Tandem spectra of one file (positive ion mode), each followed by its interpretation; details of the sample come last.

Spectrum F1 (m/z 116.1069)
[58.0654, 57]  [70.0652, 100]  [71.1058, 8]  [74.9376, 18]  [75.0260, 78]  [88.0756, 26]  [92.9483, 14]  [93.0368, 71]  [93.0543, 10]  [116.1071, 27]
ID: The ion is C6H14NO+.

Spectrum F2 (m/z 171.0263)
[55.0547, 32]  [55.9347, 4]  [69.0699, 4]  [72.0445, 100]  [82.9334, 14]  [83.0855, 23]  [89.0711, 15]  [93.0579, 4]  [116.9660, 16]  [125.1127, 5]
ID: No formula scored well. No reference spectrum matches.

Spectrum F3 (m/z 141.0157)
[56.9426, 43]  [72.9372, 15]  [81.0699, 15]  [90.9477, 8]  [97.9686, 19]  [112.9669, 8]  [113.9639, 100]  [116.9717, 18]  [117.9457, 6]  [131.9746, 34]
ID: Reads as inorganic or metal-containing ion. (p = 0.80).

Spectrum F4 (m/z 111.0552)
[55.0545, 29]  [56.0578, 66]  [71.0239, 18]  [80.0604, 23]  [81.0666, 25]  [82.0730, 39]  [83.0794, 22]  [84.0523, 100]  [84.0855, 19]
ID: Ion C5H7N2O+, likely [M+H]+ of C5H6N2O; structure open. Some main peaks are unassigned, so the spectrum may be mixed.

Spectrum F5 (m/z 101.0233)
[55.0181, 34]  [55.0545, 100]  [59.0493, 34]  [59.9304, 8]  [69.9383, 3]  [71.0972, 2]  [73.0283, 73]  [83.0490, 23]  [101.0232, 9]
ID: The ion is C4H5O3+. Some main peaks are unassigned, so the spectrum may be mixed.

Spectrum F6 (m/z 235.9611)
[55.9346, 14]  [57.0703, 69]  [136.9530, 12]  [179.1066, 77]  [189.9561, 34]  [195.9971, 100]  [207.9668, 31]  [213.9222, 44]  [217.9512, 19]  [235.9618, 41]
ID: Losses from the precursor: H2O to 217.9512, CO to 207.9668, CH2O2 to 189.9561. No formula scored well. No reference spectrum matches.

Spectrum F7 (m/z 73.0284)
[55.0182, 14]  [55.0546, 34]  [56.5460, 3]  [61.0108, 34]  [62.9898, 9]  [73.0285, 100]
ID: Tentative composition C3H5O2+.

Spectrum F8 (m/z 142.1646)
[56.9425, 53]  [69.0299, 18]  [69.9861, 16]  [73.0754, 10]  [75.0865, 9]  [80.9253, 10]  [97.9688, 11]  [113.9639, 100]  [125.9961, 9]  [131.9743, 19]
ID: Reads as inorganic or metal-containing ion. (p = 0.80).

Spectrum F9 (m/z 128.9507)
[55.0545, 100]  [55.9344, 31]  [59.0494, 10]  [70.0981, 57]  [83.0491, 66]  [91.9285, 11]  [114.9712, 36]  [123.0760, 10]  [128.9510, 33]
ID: No formula scored well. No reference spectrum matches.

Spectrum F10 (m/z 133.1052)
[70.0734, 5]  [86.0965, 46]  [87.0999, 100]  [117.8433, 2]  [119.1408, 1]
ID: Losses from the precursor: CH2O2 to 87.0999. No formula scored well. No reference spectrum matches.

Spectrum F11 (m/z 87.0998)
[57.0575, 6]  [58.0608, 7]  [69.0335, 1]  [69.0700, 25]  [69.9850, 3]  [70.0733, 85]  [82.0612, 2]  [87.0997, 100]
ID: Losses from the precursor: NH3 to 70.0733. No formula scored well. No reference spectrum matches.

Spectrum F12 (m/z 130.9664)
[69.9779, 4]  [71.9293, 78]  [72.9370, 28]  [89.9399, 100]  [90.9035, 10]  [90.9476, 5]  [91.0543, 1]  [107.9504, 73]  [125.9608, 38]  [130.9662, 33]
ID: Reads as inorganic or metal-containing ion. (p = 0.80).

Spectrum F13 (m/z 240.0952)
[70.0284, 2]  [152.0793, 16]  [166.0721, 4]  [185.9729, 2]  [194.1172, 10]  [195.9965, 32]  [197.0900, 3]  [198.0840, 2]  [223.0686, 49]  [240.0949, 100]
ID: Losses from the precursor: NH3 to 223.0686. By mass alone: 166.0721 C6H8N5O+. No formula scored well. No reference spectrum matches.

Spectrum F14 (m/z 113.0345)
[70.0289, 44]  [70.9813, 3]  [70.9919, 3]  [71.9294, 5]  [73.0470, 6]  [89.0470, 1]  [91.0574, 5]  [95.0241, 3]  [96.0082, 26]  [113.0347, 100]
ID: Likely Uracil, O=c1cc[nH]c(=O)[nH]1 (C4H4N2O2, [M+H]+). (p = 0.80).
Possible structures for C4H4N2O2 [M+H]+ (probability): Uracil, O=c1cc[nH]c(=O)[nH]1: 0.80; other: 0.20
Assigned peaks: m/z 113.0347 C4H5N2O2+ precursor; m/z 96.0082 C4H2NO2+ (NH3 lost); m/z 95.0241 C4H3N2O+ (H2O lost); m/z 70.0289 C3H4NO+ (HNCO lost)

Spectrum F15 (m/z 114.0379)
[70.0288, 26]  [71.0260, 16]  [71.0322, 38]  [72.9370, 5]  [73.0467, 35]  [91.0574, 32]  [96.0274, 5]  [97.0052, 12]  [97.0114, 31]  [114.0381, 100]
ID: Losses from the precursor: NH3 to 97.0114, H2O to 96.0274, HNCO to 71.0322. No formula scored well. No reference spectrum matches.

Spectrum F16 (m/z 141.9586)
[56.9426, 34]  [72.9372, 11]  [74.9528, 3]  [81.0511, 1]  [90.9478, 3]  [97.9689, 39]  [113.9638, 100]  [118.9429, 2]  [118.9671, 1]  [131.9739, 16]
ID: Reads as inorganic or metal-containing ion. (p = 0.80).

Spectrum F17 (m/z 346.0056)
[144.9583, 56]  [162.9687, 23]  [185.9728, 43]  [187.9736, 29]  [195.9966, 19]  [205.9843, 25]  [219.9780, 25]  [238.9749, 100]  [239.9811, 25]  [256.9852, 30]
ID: Reads as inorganic or metal-containing ion. (p = 0.80).

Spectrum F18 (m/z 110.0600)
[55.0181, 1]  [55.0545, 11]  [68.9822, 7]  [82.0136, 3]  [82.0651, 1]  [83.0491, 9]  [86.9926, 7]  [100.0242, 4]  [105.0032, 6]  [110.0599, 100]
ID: The ion is C6H8NO+.

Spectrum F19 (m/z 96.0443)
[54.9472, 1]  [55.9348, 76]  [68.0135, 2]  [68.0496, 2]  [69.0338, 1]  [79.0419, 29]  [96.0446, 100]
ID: Ion C5H6NO+, likely [M+H]+ of C5H5NO; structure open.

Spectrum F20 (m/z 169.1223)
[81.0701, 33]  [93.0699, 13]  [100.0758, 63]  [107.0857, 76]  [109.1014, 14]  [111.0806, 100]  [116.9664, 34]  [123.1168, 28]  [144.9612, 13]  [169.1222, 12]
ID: Ion C10H17O2+, likely [M+H]+ of C10H16O2; structure open. (p = 0.84).
Assigned peaks: m/z 169.1222 C10H17O2+ precursor; m/z 123.1168 C9H15+ (CH2O2 lost); m/z 111.0806 C7H11O+ (C3H6O lost); m/z 109.1014 C8H13+ (C2H4O2 lost); m/z 107.0857 C8H11+ (C2H6O2 lost); m/z 93.0699 C7H9+ (C3H8O2 lost); m/z 81.0701 C6H9+ (C4H8O2 lost)

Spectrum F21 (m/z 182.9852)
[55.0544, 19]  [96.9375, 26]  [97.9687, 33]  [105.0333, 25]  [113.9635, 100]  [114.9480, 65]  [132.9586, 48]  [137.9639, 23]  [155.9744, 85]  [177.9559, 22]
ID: Reads as inorganic or metal-containing ion. (p = 0.80).

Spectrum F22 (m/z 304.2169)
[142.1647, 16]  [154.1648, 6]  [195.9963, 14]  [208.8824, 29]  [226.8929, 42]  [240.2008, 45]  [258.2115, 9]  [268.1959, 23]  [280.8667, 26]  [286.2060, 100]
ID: Losses from the precursor: H2O to 286.2060, 2 H2O to 268.1959, CH2O2 + H2O to 240.2008, C6H10O5 to 142.1647. No formula scored well. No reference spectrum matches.

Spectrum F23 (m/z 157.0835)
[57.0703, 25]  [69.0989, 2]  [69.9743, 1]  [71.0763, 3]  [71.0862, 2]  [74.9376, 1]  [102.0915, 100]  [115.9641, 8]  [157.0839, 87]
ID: Tentative composition C6H14NaO3+.

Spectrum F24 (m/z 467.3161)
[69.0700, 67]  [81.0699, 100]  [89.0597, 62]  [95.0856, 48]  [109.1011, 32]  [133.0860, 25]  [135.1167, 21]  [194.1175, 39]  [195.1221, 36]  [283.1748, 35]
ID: By mass alone: 135.1167 C10H15+, 133.0860 C6H13O3+, 109.1011 C8H13+, 95.0856 C7H11+, 89.0597 C4H9O2+, 81.0699 C6H9+, 69.0700 C5H9+. No formula scored well. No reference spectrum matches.

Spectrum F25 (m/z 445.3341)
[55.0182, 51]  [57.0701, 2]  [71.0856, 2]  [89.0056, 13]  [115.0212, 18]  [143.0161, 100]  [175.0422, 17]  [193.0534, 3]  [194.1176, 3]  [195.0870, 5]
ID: [M+H]+ of C25H48O4S; probably methyl 3-(3-octadecoxy-3-oxopropyl)sulfanylpropanoate, CCCCCCCCCCCCCCCCCCOC(=O)CCSCCC(=O)OC or a near isomer. (p = 0.77).
Possible structures for C25H48O4S [M+H]+ (probability): methyl 3-(3-octadecoxy-3-oxopropyl)sulfanylpropanoate, CCCCCCCCCCCCCCCCCCOC(=O)CCSCCC(=O)OC: 0.77; other: 0.23
Assigned peaks: m/z 175.0422 C7H11O3S+; m/z 143.0161 C6H7O2S+; m/z 115.0212 C5H7OS+; m/z 89.0056 C3H5OS+; m/z 55.0182 C3H3O+

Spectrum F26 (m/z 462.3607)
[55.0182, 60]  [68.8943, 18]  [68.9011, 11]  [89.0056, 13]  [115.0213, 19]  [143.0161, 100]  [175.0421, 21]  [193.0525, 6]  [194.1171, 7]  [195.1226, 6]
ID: Tentative composition C25H52NO4S+. (p = 0.60).
Possible structures for C25H48O4S [M+NH4]+ (probability): methyl 3-(3-octadecoxy-3-oxopropyl)sulfanylpropanoate, CCCCCCCCCCCCCCCCCCOC(=O)CCSCCC(=O)OC: 0.50; other: 0.50
Assigned peaks: m/z 194.1171 C11H16NO2+; m/z 193.0525 C7H13O4S+; m/z 175.0421 C7H11O3S+; m/z 143.0161 C6H7O2S+; m/z 115.0213 C5H7OS+; m/z 89.0056 C3H5OS+; m/z 55.0182 C3H3O+

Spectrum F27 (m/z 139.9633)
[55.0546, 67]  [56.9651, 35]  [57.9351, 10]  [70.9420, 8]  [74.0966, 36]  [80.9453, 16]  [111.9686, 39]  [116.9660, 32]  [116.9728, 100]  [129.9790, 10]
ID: Reads as inorganic or metal-containing ion. (p = 0.80).

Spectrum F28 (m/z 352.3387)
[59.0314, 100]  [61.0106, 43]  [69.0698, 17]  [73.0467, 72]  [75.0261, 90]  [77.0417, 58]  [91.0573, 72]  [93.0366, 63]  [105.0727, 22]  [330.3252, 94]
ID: By mass alone: 69.0698 C5H9+. No formula scored well. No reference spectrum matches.

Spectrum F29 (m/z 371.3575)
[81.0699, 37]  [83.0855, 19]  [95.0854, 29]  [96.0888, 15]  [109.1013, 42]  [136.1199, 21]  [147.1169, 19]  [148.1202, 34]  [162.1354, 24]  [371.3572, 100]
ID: By mass alone: 147.1169 C11H15+, 109.1013 C8H13+, 95.0854 C7H11+, 83.0855 C6H11+, 81.0699 C6H9+. No formula scored well. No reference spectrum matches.

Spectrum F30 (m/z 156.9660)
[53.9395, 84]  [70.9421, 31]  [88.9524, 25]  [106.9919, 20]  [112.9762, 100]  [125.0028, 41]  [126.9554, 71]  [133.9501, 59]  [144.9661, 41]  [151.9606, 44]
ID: Reads as inorganic or metal-containing ion. (p = 0.80).

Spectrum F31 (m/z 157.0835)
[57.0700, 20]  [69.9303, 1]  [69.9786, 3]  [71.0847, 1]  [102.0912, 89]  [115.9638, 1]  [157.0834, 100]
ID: By mass alone: 57.0700 C4H9+. No formula scored well. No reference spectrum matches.

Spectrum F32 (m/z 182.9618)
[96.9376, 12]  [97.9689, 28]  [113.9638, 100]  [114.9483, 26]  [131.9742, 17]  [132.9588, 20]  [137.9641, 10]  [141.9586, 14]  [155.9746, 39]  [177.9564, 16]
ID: Reads as inorganic or metal-containing ion. (p = 0.80).

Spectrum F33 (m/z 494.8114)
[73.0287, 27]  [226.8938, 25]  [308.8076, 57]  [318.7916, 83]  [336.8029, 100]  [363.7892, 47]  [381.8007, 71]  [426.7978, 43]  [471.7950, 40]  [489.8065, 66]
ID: Reads as inorganic or metal-containing ion. (p = 0.80).

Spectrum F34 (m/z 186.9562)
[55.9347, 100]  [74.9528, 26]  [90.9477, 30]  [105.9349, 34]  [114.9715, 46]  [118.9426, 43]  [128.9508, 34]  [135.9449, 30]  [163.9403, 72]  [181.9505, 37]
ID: Reads as inorganic or metal-containing ion. (p = 0.80).
